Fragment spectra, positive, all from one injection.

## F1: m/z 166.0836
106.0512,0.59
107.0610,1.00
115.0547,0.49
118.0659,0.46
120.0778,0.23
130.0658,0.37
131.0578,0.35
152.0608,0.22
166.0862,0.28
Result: Composition C7H13NNaO2+; not identified further. Another ion of the same compound would help confirm this. Some main peaks are unassigned, so the spectrum may be mixed. The spectrum may be mixed. tR 10.6 min. Collision energy 15.

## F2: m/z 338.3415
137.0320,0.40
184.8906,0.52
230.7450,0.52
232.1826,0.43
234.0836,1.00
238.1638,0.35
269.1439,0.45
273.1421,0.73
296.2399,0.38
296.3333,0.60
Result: Tentative composition C22H44NO+. A better scan would help confirm this. Some main peaks are unassigned, so the spectrum may be mixed. tR 11.0 min. Collision energy 15.

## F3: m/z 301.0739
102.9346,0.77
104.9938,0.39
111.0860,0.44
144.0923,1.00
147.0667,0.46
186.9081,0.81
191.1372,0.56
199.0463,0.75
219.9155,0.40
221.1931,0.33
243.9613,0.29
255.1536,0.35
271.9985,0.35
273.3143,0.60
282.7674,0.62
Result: Tentative composition C18H15NaOP+. Another ion of the same compound would help confirm this. Some main peaks are unassigned, so the spectrum may be mixed. The spectrum may be mixed. tR 11.4 min. Collision energy 15.

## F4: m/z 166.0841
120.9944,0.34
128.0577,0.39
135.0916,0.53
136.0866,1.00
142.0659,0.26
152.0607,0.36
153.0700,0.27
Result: Tentative composition C7H13NNaO2+. Another ion of the same compound would help confirm this. Some main peaks are unassigned, so the spectrum may be mixed. The spectrum may be mixed. tR 10.1 min. Collision energy 15.

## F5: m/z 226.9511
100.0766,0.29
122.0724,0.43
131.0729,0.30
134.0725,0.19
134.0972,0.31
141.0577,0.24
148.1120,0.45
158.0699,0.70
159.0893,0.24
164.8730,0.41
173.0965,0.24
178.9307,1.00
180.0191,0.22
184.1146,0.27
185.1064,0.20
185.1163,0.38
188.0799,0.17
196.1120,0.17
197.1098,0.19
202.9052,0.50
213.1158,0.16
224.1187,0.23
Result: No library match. No formula scored well. tR 10.4 min. Collision energy 15.

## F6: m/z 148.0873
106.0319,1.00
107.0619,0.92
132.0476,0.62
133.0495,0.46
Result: Composition C8H10N3+; not identified further. A better scan would help confirm this. Some main peaks are unassigned, so the spectrum may be mixed. The spectrum may be mixed. tR 12.0 min. Collision energy 15.

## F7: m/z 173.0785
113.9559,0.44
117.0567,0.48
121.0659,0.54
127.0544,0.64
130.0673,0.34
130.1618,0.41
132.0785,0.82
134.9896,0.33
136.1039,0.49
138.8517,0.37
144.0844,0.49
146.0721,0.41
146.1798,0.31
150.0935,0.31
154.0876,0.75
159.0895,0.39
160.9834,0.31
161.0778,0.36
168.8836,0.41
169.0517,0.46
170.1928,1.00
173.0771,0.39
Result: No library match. No formula scored well. tR 11.6 min. Collision energy 15.

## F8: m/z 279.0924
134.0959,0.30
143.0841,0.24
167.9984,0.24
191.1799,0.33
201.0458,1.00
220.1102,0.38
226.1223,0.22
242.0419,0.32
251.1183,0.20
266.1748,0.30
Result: [M+H]+ of C18H15OP; best candidate, uncertain: Triphenylphosphine oxide, O=P(c1ccccc1)(c1ccccc1)c1ccccc1. Some main peaks are unassigned, so the spectrum may be mixed. The spectrum may be mixed. tR 11.9 min. Collision energy 15.

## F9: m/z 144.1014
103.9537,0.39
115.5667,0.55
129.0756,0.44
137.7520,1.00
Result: Tentative composition C7H14NO2+. A better scan would help confirm this. Some main peaks are unassigned, so the spectrum may be mixed. tR 10.2 min. Collision energy 15.

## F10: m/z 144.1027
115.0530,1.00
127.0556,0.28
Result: Tentative composition C7H14NO2+. A better scan would help confirm this. Some main peaks are unassigned, so the spectrum may be mixed. The spectrum may be mixed. tR 12.0 min. Collision energy 15.

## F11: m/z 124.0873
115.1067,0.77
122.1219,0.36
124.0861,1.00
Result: Tentative composition C6H10N3+. A better scan would help confirm this. tR 12.0 min. Collision energy 15.

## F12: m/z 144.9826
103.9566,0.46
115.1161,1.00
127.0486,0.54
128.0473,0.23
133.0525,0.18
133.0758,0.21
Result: Tentative composition C5H2N2NaS+. A better scan would help confirm this. Some main peaks are unassigned, so the spectrum may be mixed. The spectrum may be mixed. tR 11.3 min. Collision energy 15.

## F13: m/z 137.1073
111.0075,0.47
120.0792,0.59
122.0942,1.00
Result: Composition C8H13N2+; not identified further. A better scan would help confirm this. The spectrum may be mixed. tR 11.9 min. Collision energy 15.

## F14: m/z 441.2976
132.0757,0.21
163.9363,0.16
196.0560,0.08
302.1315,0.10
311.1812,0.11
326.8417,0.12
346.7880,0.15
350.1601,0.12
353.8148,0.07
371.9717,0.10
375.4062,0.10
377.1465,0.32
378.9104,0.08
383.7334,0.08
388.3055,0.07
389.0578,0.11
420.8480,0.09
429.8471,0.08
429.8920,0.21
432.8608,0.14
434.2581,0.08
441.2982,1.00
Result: Composition C26H42NaO4+; not identified further. Another ion of the same compound would help confirm this. Some main peaks are unassigned, so the spectrum may be mixed. tR 11.1 min. Collision energy 15.

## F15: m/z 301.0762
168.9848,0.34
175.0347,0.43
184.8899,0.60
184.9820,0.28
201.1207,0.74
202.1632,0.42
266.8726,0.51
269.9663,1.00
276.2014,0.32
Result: Composition C18H15NaOP+; not identified further. Another ion of the same compound would help confirm this. Some main peaks are unassigned, so the spectrum may be mixed. The spectrum may be mixed. tR 10.3 min. Collision energy 15.

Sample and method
Instrument: Waters SYNAPT G2-S
